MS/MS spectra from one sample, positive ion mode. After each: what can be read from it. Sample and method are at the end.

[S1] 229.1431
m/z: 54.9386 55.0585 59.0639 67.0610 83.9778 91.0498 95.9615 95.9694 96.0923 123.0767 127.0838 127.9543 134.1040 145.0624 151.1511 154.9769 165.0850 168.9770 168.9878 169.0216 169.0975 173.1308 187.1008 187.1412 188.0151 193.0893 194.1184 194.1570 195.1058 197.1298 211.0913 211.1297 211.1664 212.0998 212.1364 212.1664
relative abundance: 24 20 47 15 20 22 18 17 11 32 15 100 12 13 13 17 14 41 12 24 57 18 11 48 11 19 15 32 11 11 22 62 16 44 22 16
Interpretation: Ion formula probably C12H21O4+. The call may need more than this one scan. Much of the strong signal is not assigned to this ion. Eluted at 6 s.

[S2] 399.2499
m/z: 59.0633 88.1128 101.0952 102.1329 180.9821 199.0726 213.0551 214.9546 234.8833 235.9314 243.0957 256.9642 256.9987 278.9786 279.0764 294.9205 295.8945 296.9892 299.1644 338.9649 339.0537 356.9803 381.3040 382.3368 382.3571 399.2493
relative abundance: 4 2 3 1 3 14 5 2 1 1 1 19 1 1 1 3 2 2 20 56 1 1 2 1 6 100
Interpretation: Ion formula probably C18H40O7P+. Eluted at 7 s.

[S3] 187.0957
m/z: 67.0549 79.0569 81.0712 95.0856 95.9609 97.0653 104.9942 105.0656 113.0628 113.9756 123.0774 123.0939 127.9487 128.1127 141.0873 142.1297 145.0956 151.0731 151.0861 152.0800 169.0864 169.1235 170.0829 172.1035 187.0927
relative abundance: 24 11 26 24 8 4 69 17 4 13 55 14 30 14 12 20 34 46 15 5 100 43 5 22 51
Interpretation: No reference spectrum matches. No confident formula. Mass differences fit H2O to 169.0864. Small ions: 169.0864 C9H13O3+, 95.0856 C7H11+, 67.0549 C5H7+. Eluted at 8 s.

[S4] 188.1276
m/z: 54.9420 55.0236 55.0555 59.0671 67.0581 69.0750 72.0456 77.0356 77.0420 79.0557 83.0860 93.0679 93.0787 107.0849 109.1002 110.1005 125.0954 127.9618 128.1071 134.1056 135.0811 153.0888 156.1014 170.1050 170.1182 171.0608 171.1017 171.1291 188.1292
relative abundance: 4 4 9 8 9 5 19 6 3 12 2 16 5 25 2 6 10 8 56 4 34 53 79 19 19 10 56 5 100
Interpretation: Ion formula probably C9H18NO3+. The call may need more than this one scan. Eluted at 8 s.

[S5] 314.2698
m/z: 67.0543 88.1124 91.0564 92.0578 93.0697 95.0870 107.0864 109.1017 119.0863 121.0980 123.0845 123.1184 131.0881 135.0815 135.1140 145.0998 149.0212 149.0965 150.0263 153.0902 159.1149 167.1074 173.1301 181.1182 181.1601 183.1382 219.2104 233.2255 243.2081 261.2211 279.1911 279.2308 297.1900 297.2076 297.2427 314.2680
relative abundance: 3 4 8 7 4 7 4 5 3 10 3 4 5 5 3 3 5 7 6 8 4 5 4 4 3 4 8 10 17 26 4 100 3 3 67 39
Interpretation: Likely formula C18H32O3 ([M+NH4]+, ion C18H36NO3+). Eluted at 9 s.

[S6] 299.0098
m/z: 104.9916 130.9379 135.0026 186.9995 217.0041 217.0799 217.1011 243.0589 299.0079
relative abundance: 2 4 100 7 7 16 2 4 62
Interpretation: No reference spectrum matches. Candidate ion formulas, none certain: C7H12N2O7PS+ (63% of fragment height). Eluted at 22 s.

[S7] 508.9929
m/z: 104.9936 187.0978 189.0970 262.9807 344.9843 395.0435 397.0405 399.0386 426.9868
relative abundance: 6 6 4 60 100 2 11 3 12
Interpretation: Likely inorganic or metal-containing ion. Eluted at 22 s.

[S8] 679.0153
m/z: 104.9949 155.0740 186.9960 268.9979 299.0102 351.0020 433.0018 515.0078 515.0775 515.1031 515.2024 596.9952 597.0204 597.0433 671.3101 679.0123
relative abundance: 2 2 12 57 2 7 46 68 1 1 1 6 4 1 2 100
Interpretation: Likely salt cluster ion: C16H24O16Na9+. Eluted at 23 s.

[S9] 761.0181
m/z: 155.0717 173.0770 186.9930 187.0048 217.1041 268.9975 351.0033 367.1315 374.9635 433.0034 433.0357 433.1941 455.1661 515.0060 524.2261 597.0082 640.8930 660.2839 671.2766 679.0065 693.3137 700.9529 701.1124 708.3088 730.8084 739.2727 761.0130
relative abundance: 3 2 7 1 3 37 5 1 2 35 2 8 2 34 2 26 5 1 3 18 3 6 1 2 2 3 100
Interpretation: Likely salt cluster ion: C18H27O18Na10+. Eluted at 23 s.

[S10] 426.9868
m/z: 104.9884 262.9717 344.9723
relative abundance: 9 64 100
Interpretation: Likely inorganic or metal-containing ion. Eluted at 24 s.

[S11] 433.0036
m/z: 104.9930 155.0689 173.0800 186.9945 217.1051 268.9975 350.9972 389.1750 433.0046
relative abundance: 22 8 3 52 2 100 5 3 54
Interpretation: Likely salt cluster ion: C10H15O10Na6+. Eluted at 24 s.

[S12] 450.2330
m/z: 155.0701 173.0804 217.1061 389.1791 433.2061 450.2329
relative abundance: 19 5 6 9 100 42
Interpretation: [M+NH4]+ of C20H32O10, probably 1,4,7,14,17,20-hexaoxacyclohexacosane-8,13,21,26-tetrone, O=C1CCCCC(=O)OCCOCCOC(=O)CCCCC(=O)OCCOCCO1. Eluted at 25 s.
Candidates for C20H32O10 [M+NH4]+, with the chance of each: 0.74 1,4,7,14,17,20-hexaoxacyclohexacosane-8,13,21,26-tetrone, O=C1CCCCC(=O)OCCOCCOC(=O)CCCCC(=O)OCCOCCO1; 0.26 something else

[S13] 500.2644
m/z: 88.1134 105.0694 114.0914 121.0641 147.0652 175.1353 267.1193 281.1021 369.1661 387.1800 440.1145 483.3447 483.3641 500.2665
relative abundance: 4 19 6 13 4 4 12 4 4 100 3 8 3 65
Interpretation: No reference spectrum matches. No confident formula. Small ions: 114.0914 C6H12NO+, 105.0694 C8H9+. Eluted at 30 s.

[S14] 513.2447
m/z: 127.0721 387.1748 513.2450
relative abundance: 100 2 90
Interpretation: Ion formula probably C27H38NaO8+. Eluted at 31 s.

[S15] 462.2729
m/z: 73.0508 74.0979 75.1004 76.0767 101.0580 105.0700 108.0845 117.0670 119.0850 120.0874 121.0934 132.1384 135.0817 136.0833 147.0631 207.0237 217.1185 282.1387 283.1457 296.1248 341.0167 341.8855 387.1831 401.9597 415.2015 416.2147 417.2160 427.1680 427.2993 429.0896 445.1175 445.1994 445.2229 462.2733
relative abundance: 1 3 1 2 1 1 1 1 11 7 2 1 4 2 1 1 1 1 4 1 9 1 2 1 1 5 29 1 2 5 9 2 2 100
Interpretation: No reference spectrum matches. No confident formula. Mass differences fit C2H7N to 417.2160. Small ions: 119.0850 C9H11+. Eluted at 36 s.

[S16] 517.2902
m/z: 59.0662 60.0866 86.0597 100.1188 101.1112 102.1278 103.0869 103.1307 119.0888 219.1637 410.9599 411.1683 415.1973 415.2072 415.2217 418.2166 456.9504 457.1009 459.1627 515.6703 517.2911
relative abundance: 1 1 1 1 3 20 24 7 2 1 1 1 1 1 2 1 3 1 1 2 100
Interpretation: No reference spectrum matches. Candidate ion formulas, none certain: C28H41N2O7+ (42% of fragment height). Small ions: 103.0869 C4H11N2O+, 102.1278 C6H16N+. Eluted at 38 s.

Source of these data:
This injection: material: standard lipid mix; run type: standard
Dataset: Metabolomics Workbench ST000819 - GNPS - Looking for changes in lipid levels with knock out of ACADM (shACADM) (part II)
